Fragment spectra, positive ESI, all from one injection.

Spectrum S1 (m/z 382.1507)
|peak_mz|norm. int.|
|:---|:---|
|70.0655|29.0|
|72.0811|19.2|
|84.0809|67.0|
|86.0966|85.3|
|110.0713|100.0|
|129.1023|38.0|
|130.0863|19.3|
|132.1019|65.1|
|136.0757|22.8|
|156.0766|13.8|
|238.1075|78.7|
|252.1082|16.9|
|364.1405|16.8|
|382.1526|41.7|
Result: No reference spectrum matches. Candidate ion formulas, none certain: C19H20N5O4+ (100% of fragment height). The first would be C19H19N5O4 as [M+H]+. Assuming C19H20N5O4+: peaks explained: 364.1405 C19H18N5O3+, 252.1082 C10H14N5O3+, 156.0766 C6H10N3O2+, 136.0757 C8H10NO+, 130.0863 C6H12NO2+, 110.0713 C5H8N3+, 86.0966 C5H12N+, 84.0809 C5H10N+, 72.0811 C4H10N+, 70.0655 C4H8N+. Precursor loses H2O to 364.1405. tR 0.4 min.

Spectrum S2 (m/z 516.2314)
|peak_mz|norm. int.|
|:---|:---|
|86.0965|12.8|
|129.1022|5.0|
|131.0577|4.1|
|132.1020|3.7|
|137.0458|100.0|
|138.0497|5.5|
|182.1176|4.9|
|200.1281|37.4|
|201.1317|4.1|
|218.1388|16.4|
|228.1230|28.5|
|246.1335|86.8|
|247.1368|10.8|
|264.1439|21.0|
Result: Ion formula probably C20H38NO14+. A better scan would help confirm this. Estimated probability 0.58. tR 0.4 min.
Peaks:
86.0965 C5H12N+
182.1176 C10H16NO2+
200.1281 C10H18NO3+
218.1388 C10H20NO4+
228.1230 C11H18NO4+
246.1335 C11H20NO5+
264.1439 C11H22NO6+

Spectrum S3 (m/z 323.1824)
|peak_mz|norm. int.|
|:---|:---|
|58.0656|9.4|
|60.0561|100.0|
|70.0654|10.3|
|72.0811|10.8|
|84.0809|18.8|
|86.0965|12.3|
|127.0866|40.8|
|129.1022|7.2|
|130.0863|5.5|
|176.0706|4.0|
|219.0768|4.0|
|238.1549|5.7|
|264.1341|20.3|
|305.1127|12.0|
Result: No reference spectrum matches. Formula: undetermined. By mass alone: 130.0863 C6H12NO2+, 86.0965 C5H12N+, 84.0809 C5H10N+, 72.0811 C4H10N+, 70.0654 C4H8N+, 58.0656 C3H8N+. Commonly read as 84.0809 (lysine or pipecolate immonium), though other structures fit. tR 0.5 min.

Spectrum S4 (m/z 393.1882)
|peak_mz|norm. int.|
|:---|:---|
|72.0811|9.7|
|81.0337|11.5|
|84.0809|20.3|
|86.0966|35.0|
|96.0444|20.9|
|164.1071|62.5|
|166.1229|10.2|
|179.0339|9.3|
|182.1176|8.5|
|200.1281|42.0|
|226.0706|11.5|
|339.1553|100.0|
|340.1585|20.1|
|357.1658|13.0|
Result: Likely formula C16H28N2O9 ([M+H]+, ion C16H29N2O9+). Estimated probability 0.76. tR 0.5 min.
Peaks:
72.0811 C4H10N+
81.0337 C5H5O+
84.0809 C5H10N+
86.0966 C5H12N+
96.0444 C5H6NO+
164.1071 C10H14NO+
166.1229 C10H16NO+
179.0339 C9H7O4+
182.1176 C10H16NO2+
200.1281 C10H18NO3+
339.1553 C16H23N2O6+
357.1658 C16H25N2O7+

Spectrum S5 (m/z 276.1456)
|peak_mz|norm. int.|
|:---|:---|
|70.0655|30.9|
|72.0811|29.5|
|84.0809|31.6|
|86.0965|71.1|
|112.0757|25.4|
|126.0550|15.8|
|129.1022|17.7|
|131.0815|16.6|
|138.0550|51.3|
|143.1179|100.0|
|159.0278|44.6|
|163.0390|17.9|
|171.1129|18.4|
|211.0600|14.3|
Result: Ion formula probably C12H22NO6+. A better scan would help confirm this. Estimated probability 0.81. tR 0.5 min.
Peaks:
70.0655 C4H8N+
72.0811 C4H10N+
84.0809 C5H10N+
86.0965 C5H12N+
112.0757 C6H10NO+
126.0550 C6H8NO2+
138.0550 C7H8NO2+
159.0278 C6H7O5+
163.0390 C9H7O3+
Ranked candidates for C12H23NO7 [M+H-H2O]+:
CC(C)CC(NC(C=O)C(O)C(O)C(O)CO)C(=O)O, p=0.18
CC(C)CC(NCC(=O)C(O)C(O)C(O)CO)C(=O)O, p=0.04
other, p=0.78

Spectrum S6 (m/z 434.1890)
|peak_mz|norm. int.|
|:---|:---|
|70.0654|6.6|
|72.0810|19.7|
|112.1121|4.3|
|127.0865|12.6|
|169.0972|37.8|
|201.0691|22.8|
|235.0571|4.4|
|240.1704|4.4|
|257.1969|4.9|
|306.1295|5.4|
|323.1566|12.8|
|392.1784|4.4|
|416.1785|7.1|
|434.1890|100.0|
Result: Likely formula C17H31N5O4S2 ([M+H]+, ion C17H32N5O4S2+). Likely class: Carboxylic acids and derivatives. Estimated probability 0.87. tR 0.5 min.
Peaks:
70.0654 C4H8N+
72.0810 C4H10N+
112.1121 C7H14N+
127.0865 C6H11N2O+
169.0972 C8H13N2O2+
240.1704 C12H22N3O2+
257.1969 C12H25N4O2+
306.1295 C12H24N3O2S2+
323.1566 C12H27N4O2S2+
392.1784 C15H30N5O3S2+
416.1785 C17H30N5O3S2+
434.1890 precursor

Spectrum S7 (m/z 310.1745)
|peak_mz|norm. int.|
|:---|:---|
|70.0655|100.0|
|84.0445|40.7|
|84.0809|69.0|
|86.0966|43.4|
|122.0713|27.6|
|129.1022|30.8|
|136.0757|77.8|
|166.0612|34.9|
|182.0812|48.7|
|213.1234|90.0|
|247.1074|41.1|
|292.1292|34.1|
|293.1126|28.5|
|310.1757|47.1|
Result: Tentatively Pro-Pro-Pro, O=C(O)C1CCCN1C(=O)C1CCCN1C(=O)C1CCCN1 or a related isomer (C15H23N3O4, [M+H]+). Likely class: Polypeptides. Estimated probability 0.70. tR 0.5 min.
Peaks:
70.0655 C4H8N+
84.0445 C4H6NO+
84.0809 C5H10N+
86.0966 C5H12N+
122.0713 C6H8N3+
136.0757 C8H10NO+
166.0612 C7H8N3O2+
182.0812 C9H12NO3+
213.1234 C10H17N2O3+
247.1074 C13H15N2O3+
310.1757 precursor
Ranked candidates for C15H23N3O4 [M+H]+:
Pro-Pro-Pro, O=C(O)C1CCCN1C(=O)C1CCCN1C(=O)C1CCCN1, p=0.70
other, p=0.30

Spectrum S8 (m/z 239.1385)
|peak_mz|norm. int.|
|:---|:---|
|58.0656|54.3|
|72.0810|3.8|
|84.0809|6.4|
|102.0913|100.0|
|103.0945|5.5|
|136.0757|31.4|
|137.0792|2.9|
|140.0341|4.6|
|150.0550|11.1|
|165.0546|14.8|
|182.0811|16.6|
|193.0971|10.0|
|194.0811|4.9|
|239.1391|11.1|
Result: Likely formula C12H18N2O3 ([M+H]+, ion C12H19N2O3+). A better scan would help confirm this. Estimated probability 0.83. tR 0.5 min.
Peaks:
58.0656 C3H8N+
84.0809 C5H10N+
102.0913 C5H12NO+
136.0757 C8H10NO+
140.0341 C6H6NO3+
150.0550 C8H8NO2+
165.0546 C9H9O3+
182.0811 C9H12NO3+
193.0971 C10H13N2O2+
194.0811 C10H12NO3+
239.1391 precursor
Ranked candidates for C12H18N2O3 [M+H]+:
1-(1,3-benzodioxol-5-ylamino)-3-(dimethylamino)propan-2-ol, CN(C)CC(O)CNc1ccc2c(c1)OCO2, p=0.15
other, p=0.85

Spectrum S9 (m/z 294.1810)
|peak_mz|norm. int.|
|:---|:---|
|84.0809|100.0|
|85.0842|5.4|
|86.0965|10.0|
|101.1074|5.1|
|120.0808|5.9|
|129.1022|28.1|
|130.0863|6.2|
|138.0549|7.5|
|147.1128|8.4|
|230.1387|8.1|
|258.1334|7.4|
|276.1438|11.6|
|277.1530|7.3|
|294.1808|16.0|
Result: Tentatively Lysylphenylalanine, NCCCCC(N)C(=O)NC(Cc1ccccc1)C(=O)O or a related isomer (C15H23N3O3, [M+H]+). Likely class: Carboxylic acids and derivatives. Estimated probability 0.69. tR 0.5 min.
Peaks:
84.0809 C5H10N+
86.0965 C5H12N+
101.1074 C5H13N2+
120.0808 C8H10N+
130.0863 C6H12NO2+
138.0549 C7H8NO2+
147.1128 C6H15N2O2+
277.1530 C15H21N2O3+
294.1808 precursor
Ranked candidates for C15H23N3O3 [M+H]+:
Lysylphenylalanine, NCCCCC(N)C(=O)NC(Cc1ccccc1)C(=O)O, p=0.69
phenylalanyllysine, NCCCCC(NC(=O)C(N)Cc1ccccc1)C(=O)O, p=0.03
other, p=0.28

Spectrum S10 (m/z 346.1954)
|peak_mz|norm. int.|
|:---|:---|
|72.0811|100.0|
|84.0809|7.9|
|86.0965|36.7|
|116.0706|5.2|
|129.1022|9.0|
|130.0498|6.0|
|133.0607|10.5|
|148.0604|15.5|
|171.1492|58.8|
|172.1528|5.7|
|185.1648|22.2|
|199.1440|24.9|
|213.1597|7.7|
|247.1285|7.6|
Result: Tentatively Val-Val-Glu, CC(C)C(N)C(=O)NC(C(=O)NC(CCC(=O)O)C(=O)O)C(C)C or a related isomer (C15H27N3O6, [M+H]+). Likely class: Polypeptides. Estimated probability 0.51. tR 0.5 min.
Peaks:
72.0811 C4H10N+
84.0809 C5H10N+
86.0965 C5H12N+
116.0706 C5H10NO2+
130.0498 C5H8NO3+
133.0607 C4H9N2O3+
148.0604 C5H10NO4+
171.1492 C9H19N2O+
185.1648 C10H21N2O+
199.1440 C10H19N2O2+
213.1597 C11H21N2O2+
247.1285 C10H19N2O5+

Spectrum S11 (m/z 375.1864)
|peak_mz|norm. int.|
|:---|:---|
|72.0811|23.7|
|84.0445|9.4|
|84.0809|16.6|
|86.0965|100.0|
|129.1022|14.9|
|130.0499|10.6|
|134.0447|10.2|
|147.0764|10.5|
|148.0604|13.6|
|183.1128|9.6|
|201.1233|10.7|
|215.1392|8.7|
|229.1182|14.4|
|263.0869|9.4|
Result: Tentatively Ile-Glu-Asn, CCC(C)C(N)C(=O)NC(CCC(=O)O)C(=O)NC(CC(N)=O)C(=O)O or a related isomer (C15H26N4O7, [M+H]+). Estimated probability 0.50. tR 0.5 min.
Peaks:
72.0811 C4H10N+
84.0445 C4H6NO+
84.0809 C5H10N+
86.0965 C5H12N+
130.0499 C5H8NO3+
134.0447 C4H8NO4+
147.0764 C5H11N2O3+
148.0604 C5H10NO4+
183.1128 C9H15N2O2+
201.1233 C9H17N2O3+
215.1392 C10H19N2O3+
229.1182 C10H17N2O4+
263.0869 C9H15N2O7+

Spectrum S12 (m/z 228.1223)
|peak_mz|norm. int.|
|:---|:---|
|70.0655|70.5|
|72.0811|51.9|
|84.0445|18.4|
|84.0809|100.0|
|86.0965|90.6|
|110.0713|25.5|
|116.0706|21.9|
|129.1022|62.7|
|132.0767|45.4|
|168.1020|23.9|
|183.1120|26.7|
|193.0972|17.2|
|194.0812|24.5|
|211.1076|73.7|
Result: Likely formula C11H17NO4 ([M+H]+, ion C11H18NO4+). Estimated probability 0.74. tR 0.5 min.
Peaks:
70.0655 C4H8N+
72.0811 C4H10N+
84.0445 C4H6NO+
84.0809 C5H10N+
86.0965 C5H12N+
116.0706 C5H10NO2+
168.1020 C9H14NO2+
194.0812 C10H12NO3+

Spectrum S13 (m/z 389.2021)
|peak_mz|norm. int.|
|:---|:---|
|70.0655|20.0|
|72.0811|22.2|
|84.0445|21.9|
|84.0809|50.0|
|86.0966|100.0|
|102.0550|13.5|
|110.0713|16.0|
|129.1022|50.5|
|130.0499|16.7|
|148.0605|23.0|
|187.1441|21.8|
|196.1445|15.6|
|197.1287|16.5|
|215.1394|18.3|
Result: Ion formula probably C16H29N4O7+. Another ion of the same compound would help confirm this. Estimated probability 0.57. tR 0.5 min.
Peaks:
70.0655 C4H8N+
72.0811 C4H10N+
84.0445 C4H6NO+
84.0809 C5H10N+
86.0966 C5H12N+
102.0550 C4H8NO2+
110.0713 C5H8N3+
130.0499 C5H8NO3+
148.0605 C5H10NO4+
187.1441 C9H19N2O2+
196.1445 C10H18N3O+
197.1287 C10H17N2O2+
215.1394 C10H19N2O3+

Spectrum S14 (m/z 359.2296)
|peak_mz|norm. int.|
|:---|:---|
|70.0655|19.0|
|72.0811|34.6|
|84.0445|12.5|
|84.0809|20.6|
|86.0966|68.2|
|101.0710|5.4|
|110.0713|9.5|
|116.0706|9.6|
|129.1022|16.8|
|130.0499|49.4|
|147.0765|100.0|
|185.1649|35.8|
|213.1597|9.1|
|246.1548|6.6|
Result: Likely formula C16H30N4O5 ([M+H]+, ion C16H31N4O5+). Likely class: Polypeptides. Estimated probability 0.96. tR 0.5 min.
Peaks:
70.0655 C4H8N+
72.0811 C4H10N+
84.0445 C4H6NO+
84.0809 C5H10N+
86.0966 C5H12N+
101.0710 C4H9N2O+
110.0713 C5H8N3+
116.0706 C5H10NO2+
130.0499 C5H8NO3+
147.0765 C5H11N2O3+
185.1649 C10H21N2O+
213.1597 C11H21N2O2+
Ranked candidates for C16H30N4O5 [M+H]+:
Val-Leu-Gln, CC(C)CC(NC(=O)C(N)C(C)C)C(=O)NC(CCC(N)=O)C(=O)O, p=0.21
Val-Ile-Gln, CCC(C)C(NC(=O)C(N)C(C)C)C(=O)NC(CCC(N)=O)C(=O)O, p=0.12
other, p=0.67

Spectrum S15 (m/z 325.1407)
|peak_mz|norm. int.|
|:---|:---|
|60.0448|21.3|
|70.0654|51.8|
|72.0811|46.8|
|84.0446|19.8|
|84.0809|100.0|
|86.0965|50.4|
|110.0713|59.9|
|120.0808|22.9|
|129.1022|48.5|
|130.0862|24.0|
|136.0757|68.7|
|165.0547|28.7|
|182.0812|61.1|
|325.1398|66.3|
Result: Likely formula C15H20N2O6 ([M+H]+, ion C15H21N2O6+). Estimated probability 0.72. tR 0.5 min.
Peaks:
60.0448 C2H6NO+
70.0654 C4H8N+
72.0811 C4H10N+
84.0446 C4H6NO+
84.0809 C5H10N+
86.0965 C5H12N+
120.0808 C8H10N+
130.0862 C6H12NO2+
136.0757 C8H10NO+
165.0547 C9H9O3+
182.0812 C9H12NO3+
325.1398 precursor

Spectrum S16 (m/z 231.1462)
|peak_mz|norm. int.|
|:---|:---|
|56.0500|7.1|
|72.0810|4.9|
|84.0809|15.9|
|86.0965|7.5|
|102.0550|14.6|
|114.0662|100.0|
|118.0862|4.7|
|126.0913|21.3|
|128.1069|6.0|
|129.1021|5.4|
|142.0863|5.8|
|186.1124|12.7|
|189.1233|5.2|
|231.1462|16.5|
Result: Likely formula C9H18N4O3 ([M+H]+, ion C9H19N4O3+). Likely class: Carboxylic acids and derivatives. A better scan would help confirm this. Estimated probability 0.90. tR 0.5 min.
Peaks:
56.0500 C3H6N+
72.0810 C4H10N+
84.0809 C5H10N+
86.0965 C5H12N+
102.0550 C4H8NO2+
114.0662 C4H8N3O+
118.0862 C5H12NO2+
126.0913 C7H12NO+
128.1069 C7H14NO+
142.0863 C7H12NO2+
189.1233 C8H17N2O3+
231.1462 precursor
Ranked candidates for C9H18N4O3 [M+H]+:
CC(C)C(NC(=O)CN(C)C(=N)N)C(=O)O, p=0.30
CC(NC(=N)N)C(=O)NC(C(=O)O)C(C)C (in silico), p=0.06
other, p=0.64

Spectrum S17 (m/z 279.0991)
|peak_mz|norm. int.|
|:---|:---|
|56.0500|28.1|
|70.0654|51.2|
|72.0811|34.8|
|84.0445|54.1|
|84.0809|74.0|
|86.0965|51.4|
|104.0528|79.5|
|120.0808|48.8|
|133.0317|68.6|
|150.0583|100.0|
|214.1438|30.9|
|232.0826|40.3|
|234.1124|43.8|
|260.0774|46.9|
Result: [M+H]+ of C10H18N2O5S, probably gamma-Glutamylmethionine, CSCCC(NC(=O)CCC(N)C(=O)O)C(=O)O. Likely class: Carboxylic acids and derivatives. Estimated probability 0.89. tR 0.5 min.
Peaks:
56.0500 C3H6N+
70.0654 C4H8N+
72.0811 C4H10N+
84.0445 C4H6NO+
84.0809 C5H10N+
86.0965 C5H12N+
104.0528 C4H10NS+
120.0808 C8H10N+
133.0317 C5H9O2S+ from *C(CCSC)C(=O)O
150.0583 C5H12NO2S+ from *NC(CCSC)C(=O)O
Ranked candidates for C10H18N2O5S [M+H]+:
gamma-Glutamylmethionine, CSCCC(NC(=O)CCC(N)C(=O)O)C(=O)O, p=0.89
other, p=0.11

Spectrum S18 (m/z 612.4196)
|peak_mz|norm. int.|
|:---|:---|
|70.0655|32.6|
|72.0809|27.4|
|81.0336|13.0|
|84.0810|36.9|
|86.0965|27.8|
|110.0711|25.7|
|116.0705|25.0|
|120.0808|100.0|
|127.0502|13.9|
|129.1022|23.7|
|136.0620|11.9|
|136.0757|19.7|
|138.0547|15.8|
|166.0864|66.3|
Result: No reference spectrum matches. Candidate ion formulas, none certain: C32H58N3O8+ (96% of fragment height). By mass alone: 127.0502 C5H7N2O2+, 120.0808 C8H10N+, 116.0705 C5H10NO2+, 110.0711 C5H8N3+, 86.0965 C5H12N+, 84.0810 C5H10N+, 81.0336 C5H5O+, 72.0809 C4H10N+, 70.0655 C4H8N+. Commonly read as 120.0808 (phenylalanine immonium), 110.0711 (histidine immonium), 86.0965 (leucine or isoleucine immonium), though other structures fit. tR 0.5 min.

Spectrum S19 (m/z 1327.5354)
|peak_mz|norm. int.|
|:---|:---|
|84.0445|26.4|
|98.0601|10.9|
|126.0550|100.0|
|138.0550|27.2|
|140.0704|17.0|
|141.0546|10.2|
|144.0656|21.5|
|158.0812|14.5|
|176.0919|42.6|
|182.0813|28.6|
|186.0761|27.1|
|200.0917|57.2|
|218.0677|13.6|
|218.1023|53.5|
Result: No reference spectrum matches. Formula: undetermined. By mass alone: 158.0812 C7H12NO3+, 144.0656 C6H10NO3+, 138.0550 C7H8NO2+, 98.0601 C5H8NO+, 84.0445 C4H6NO+. Commonly read as 84.0445 (glutamate or glutamine fragment), though other structures fit. tR 0.6 min.

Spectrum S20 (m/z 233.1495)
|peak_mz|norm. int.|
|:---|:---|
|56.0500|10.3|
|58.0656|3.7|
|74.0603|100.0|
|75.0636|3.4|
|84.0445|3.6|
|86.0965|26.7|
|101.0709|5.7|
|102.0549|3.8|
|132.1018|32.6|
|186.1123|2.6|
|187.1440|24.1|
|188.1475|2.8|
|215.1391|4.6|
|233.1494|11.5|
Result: Likely formula C10H20N2O4 ([M+H]+, ion C10H21N2O4+). Likely class: Carboxylic acids and derivatives. Estimated probability 0.98. tR 0.6 min.
Peaks:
56.0500 C3H6N+
74.0603 C3H8NO+
86.0965 C5H12N+
101.0709 C4H9N2O+
132.1018 C6H14NO2+
187.1440 C9H19N2O2+
215.1391 C10H19N2O3+
233.1494 precursor
Ranked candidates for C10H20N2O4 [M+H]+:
Threonylleucine, CC(C)CC(NC(=O)C(N)C(C)O)C(=O)O, p=0.30
Thr-Ile, CCC(C)C(NC(=O)C(N)C(C)O)C(=O)O, p=0.10
other, p=0.60

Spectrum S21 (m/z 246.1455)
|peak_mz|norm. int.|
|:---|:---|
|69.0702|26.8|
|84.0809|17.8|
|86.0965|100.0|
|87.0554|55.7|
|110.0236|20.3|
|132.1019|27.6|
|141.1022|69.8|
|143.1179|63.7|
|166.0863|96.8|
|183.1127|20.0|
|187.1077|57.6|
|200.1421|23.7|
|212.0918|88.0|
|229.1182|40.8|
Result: Tentatively Asn-Leu, CC(C)CC(NC(=O)C(N)CC(N)=O)C(=O)O or a related isomer (C10H19N3O4, [M+H]+). Likely class: Carboxylic acids and derivatives. Estimated probability 0.52. tR 0.6 min.
Peaks:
69.0702 C5H9+
84.0809 C5H10N+
86.0965 C5H12N+
87.0554 C3H7N2O+
110.0236 C5H4NO2+
132.1019 C6H14NO2+
141.1022 C7H13N2O+
143.1179 C7H15N2O+
166.0863 C9H12NO2+
183.1127 C9H15N2O2+
187.1077 C8H15N2O3+
229.1182 C10H17N2O4+
Ranked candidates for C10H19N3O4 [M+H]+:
Asn-Leu, CC(C)CC(NC(=O)C(N)CC(N)=O)C(=O)O, p=0.40
Asparaginyl-Isoleucine, CCC(C)C(NC(=O)C(N)CC(N)=O)C(=O)O, p=0.05
other, p=0.55

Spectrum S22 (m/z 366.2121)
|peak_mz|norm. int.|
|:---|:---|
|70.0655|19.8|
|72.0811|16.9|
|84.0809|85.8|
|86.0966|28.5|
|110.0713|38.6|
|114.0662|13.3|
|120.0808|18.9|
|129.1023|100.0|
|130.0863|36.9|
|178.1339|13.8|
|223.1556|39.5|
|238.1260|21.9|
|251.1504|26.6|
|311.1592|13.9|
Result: Tentatively CC(C)CC(N)C(=O)NC(Cc1cnc[nH]1)C(=O)N1CCCC1C(=O)O or a related isomer (C17H27N5O4, [M+H]+). A better scan would help confirm this. Estimated probability 0.51. tR 0.6 min.
Peaks:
70.0655 C4H8N+
72.0811 C4H10N+
84.0809 C5H10N+
86.0966 C5H12N+
110.0713 C5H8N3+
114.0662 C4H8N3O+
120.0808 C8H10N+
130.0863 C6H12NO2+
178.1339 C10H16N3+
223.1556 C11H19N4O+
251.1504 C12H19N4O2+
311.1592 C13H21N5O4+•
Ranked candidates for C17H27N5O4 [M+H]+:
CC(C)CC(N)C(=O)NC(Cc1cnc[nH]1)C(=O)N1CCCC1C(=O)O, p=0.04
CC(C)CC(NC(=O)C(N)Cc1cnc[nH]1)C(=O)N1CCCC1C(=O)O, p=0.03
CCC(C)C(NC(=O)C(N)Cc1cnc[nH]1)C(=O)N1CCCC1C(=O)O, p=0.03
other, p=0.90

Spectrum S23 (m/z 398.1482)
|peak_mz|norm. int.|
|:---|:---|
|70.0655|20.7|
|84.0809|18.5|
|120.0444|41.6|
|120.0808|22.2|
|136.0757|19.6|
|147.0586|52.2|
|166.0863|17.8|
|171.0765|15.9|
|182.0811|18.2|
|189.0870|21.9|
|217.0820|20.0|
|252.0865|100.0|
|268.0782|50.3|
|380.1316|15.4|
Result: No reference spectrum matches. Formula: undetermined. By mass alone: 171.0765 C7H11N2O3+, 136.0757 C8H10NO+, 120.0808 C8H10N+, 84.0809 C5H10N+, 70.0655 C4H8N+. Commonly read as 136.0757 (tyrosine immonium), 120.0808 (phenylalanine immonium), 84.0809 (lysine or pipecolate immonium), though other structures fit. tR 0.6 min.

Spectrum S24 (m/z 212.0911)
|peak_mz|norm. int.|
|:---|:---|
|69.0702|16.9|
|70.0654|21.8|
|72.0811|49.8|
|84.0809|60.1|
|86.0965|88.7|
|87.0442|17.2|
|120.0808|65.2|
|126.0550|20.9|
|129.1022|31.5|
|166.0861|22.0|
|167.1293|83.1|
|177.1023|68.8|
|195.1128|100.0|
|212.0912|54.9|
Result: Composition C10H14NO4+; not identified further. A better scan would help confirm this. tR 0.6 min.

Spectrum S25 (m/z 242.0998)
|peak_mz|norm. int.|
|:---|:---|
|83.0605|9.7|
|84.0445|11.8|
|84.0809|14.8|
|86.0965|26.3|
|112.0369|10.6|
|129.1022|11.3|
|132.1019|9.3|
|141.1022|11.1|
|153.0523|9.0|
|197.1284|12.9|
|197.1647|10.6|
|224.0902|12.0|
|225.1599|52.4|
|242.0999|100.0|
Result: Composition C9H17NNaO5+; not identified further. tR 0.6 min.

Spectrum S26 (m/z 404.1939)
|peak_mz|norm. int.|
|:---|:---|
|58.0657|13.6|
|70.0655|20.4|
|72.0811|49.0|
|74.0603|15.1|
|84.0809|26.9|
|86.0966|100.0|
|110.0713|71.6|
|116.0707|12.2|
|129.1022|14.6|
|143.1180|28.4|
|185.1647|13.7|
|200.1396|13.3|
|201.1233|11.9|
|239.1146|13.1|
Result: Tentatively CC(O)C(NC(=O)C(N)Cc1cnc[nH]1)C(=O)NC(Cc1ccccc1)C(=O)O or a related isomer (C19H25N5O5, [M+H]+). Likely class: Polypeptides. Estimated probability 0.61. tR 0.6 min.
Peaks:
58.0657 C3H8N+
70.0655 C4H8N+
72.0811 C4H10N+
74.0603 C3H8NO+
84.0809 C5H10N+
86.0966 C5H12N+
110.0713 C5H8N3+
116.0707 C5H10NO2+
143.1180 C7H15N2O+
185.1647 C10H21N2O+
200.1396 C9H18N3O2+
201.1233 C9H17N2O3+
239.1146 C10H15N4O3+
Ranked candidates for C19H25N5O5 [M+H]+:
CC(O)C(NC(=O)C(N)Cc1cnc[nH]1)C(=O)NC(Cc1ccccc1)C(=O)O, p=0.61
other, p=0.39

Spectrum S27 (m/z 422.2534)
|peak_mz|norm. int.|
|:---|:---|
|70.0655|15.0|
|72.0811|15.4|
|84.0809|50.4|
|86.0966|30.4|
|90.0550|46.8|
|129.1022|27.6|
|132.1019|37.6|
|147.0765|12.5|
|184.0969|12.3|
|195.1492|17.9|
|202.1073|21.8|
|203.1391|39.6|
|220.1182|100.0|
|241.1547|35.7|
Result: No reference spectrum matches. Formula: undetermined. By mass alone: 147.0765 C5H11N2O3+, 90.0550 C3H8NO2+, 86.0966 C5H12N+, 84.0809 C5H10N+, 72.0811 C4H10N+, 70.0655 C4H8N+. Commonly read as 86.0966 (leucine or isoleucine immonium), 84.0809 (lysine or pipecolate immonium), though other structures fit. tR 0.6 min.

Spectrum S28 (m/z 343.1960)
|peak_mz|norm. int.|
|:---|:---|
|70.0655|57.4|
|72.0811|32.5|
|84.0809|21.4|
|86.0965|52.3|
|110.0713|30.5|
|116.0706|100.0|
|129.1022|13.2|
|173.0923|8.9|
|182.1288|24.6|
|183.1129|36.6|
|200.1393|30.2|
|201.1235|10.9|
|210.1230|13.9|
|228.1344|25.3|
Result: Tentatively Leu-Asn-Pro, CC(C)CC(N)C(=O)NC(CC(N)=O)C(=O)N1CCCC1C(=O)O or a related isomer (C15H26N4O5, [M+H]+). Estimated probability 0.51. tR 0.6 min.
Peaks:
70.0655 C4H8N+
72.0811 C4H10N+
84.0809 C5H10N+
86.0965 C5H12N+
110.0713 C5H8N3+
116.0706 C5H10NO2+
173.0923 C7H13N2O3+
182.1288 C9H16N3O+
183.1129 C9H15N2O2+
200.1393 C9H18N3O2+
201.1235 C9H17N2O3+
210.1230 C10H16N3O2+
228.1344 C10H18N3O3+
Ranked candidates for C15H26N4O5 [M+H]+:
Leu-Asn-Pro, CC(C)CC(N)C(=O)NC(CC(N)=O)C(=O)N1CCCC1C(=O)O, p=0.12
Ile-Asn-Pro, CCC(C)C(N)C(=O)NC(CC(N)=O)C(=O)N1CCCC1C(=O)O, p=0.06
other, p=0.82

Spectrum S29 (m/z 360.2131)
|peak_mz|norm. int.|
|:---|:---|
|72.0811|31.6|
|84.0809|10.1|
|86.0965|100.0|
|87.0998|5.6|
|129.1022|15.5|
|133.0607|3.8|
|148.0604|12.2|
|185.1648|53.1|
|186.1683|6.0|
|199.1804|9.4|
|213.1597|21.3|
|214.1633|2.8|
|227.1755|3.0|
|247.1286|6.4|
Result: Tentatively Ile-Val-Glu, CCC(C)C(N)C(=O)NC(C(=O)NC(CCC(=O)O)C(=O)O)C(C)C or a related isomer (C16H29N3O6, [M+H]+). Likely class: Polypeptides. Estimated probability 0.51. tR 0.6 min.
Peaks:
72.0811 C4H10N+
84.0809 C5H10N+
86.0965 C5H12N+
148.0604 C5H10NO4+
185.1648 C10H21N2O+
199.1804 C11H23N2O+
213.1597 C11H21N2O2+
247.1286 C10H19N2O5+
Ranked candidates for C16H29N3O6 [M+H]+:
Leu-Val-Glu, CC(C)CC(N)C(=O)NC(C(=O)NC(CCC(=O)O)C(=O)O)C(C)C, p=0.18
Ile-Val-Glu, CCC(C)C(N)C(=O)NC(C(=O)NC(CCC(=O)O)C(=O)O)C(C)C, p=0.09
Val-Leu-Glu, CC(C)CC(NC(=O)C(N)C(C)C)C(=O)NC(CCC(=O)O)C(=O)O, p=0.04
other, p=0.69

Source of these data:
Organism: Mus musculus
Acquired on: Q Exactive
Study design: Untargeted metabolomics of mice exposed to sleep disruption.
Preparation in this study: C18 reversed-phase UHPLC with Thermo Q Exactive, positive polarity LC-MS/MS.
Strain: C57BL/6N
Treatment: sleep disruption (group not specified)
Method: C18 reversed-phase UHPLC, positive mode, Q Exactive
Data set: ONR MouseStudy
Tags: Sleep disruption
MassIVE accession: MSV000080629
